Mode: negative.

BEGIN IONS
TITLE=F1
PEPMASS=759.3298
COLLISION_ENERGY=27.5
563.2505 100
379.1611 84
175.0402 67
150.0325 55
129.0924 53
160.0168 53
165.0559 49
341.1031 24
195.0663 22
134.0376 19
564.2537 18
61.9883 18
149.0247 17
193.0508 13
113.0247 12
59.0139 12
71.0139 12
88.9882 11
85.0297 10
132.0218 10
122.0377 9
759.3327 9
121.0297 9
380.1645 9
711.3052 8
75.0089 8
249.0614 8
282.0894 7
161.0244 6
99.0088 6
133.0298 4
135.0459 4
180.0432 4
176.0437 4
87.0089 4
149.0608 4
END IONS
Possibly a dimer of the ion at 379.1611. Fragments with one fitting formula: 129.0924 C7H13O2-, 113.0247 C5H5O3-, 99.0088 C4H3O3-, 85.0297 C4H5O2-, 75.0089 C2H3O3-, 71.0139 C3H3O2-, 59.0139 C2H3O2-. Candidate ion formulas, none certain: C33H51N4O16- 0.13. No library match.

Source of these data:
Source given for the study: Ziziphus jujuba
Mass spectrometer: Q Exactive
Dataset: Reference metabolome of Ziziphus jujuba, several tissues, redundant spectra removed
